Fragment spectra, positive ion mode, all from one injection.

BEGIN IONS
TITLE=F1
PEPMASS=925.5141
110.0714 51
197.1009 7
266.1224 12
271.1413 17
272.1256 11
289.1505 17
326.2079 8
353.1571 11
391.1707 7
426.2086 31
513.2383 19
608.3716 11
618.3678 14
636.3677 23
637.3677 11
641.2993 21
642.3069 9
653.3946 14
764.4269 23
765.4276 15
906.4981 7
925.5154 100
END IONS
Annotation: Unknown. tR 5.0 min.

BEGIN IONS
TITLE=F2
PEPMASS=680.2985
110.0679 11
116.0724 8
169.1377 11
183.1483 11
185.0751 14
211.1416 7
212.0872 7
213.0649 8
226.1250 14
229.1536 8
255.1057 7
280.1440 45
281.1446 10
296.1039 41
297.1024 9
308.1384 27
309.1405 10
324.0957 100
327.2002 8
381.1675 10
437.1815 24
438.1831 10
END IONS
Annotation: By mass alone: 116.0724 C5H10NO2+. tR 5.0 min.

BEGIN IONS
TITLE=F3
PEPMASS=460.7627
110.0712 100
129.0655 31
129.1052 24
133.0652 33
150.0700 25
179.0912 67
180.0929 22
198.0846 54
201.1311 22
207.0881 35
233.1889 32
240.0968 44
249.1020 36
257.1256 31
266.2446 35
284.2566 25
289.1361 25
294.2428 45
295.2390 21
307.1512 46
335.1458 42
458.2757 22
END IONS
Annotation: Not annotated. tR 5.4 min.

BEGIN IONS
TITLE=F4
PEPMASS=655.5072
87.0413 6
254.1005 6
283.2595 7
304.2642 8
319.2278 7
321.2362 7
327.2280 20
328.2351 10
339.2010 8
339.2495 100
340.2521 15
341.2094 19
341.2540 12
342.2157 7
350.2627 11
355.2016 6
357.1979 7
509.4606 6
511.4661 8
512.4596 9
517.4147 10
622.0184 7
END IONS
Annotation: Unassigned. tR 7.5 min.

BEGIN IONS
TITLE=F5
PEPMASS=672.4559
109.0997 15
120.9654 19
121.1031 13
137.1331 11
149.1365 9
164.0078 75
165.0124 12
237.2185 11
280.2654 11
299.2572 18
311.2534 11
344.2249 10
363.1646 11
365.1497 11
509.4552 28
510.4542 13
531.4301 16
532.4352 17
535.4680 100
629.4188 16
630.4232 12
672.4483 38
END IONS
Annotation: Best ion formula, uncertain: C34H68NNaO8P+. Estimated probability 0.56. tR 8.2 min.
Possible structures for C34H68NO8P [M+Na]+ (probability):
CC(C)CCCCCCCCCCC(=O)OC(COC(=O)CCCCCCCCCC(C)C(C)C)COP(=O)(O)OCCN: 0.08
not listed: 0.92
Peak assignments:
629.4188 = C32H63NaO8P+ (loss of C2H5N)
344.2249 = C21H30NO3+
299.2572 = C18H35O3+
280.2654 = C18H34NO+
237.2185 = C14H30NaO+
164.0078 = C2H8NNaO4P+
137.1331 = C10H17+
121.1031 = C9H13+

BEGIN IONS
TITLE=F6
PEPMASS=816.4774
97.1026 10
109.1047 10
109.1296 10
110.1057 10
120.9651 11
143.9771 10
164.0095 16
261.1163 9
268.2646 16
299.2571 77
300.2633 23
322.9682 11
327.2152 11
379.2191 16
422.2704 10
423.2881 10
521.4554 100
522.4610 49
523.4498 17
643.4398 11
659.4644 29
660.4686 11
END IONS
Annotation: By mass alone: 97.1026 C7H13+. tR 8.4 min.

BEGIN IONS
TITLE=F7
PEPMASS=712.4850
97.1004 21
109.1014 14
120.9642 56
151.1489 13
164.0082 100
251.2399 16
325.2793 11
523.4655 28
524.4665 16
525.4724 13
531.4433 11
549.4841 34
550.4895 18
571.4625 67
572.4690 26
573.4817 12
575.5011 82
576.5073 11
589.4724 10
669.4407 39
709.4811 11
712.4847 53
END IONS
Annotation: Ion C37H72NNaO8P+, likely [M+Na]+ of C37H72NO8P; structure open. Estimated probability 0.88. tR 9.9 min.
Peak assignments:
712.4847 = C37H72NNaO8P+ (precursor)
669.4407 = C35H67NaO8P+ (loss of C2H5N)
575.5011 = C35H68NaO4+ (loss of C2H4NO4P)
251.2399 = C17H31O+
164.0082 = C2H8NNaO4P+
151.1489 = C11H19+
109.1014 = C8H13+
97.1004 = C7H13+

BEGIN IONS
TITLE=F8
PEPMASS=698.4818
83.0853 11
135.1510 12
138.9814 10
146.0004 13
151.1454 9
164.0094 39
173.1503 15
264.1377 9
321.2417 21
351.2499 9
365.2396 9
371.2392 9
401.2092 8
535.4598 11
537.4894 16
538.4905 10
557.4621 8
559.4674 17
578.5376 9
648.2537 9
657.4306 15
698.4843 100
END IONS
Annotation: Mass differences fit C2H8NO4P to 557.4621. By mass alone: 83.0853 C6H11+. tR 10.5 min.

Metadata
Source given for the study: environmental samples
Acquired on: maXis
Preparation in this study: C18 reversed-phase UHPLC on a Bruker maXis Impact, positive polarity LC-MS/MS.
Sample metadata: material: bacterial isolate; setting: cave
Study: Cave Bacteria Metabolic Profiling
MassIVE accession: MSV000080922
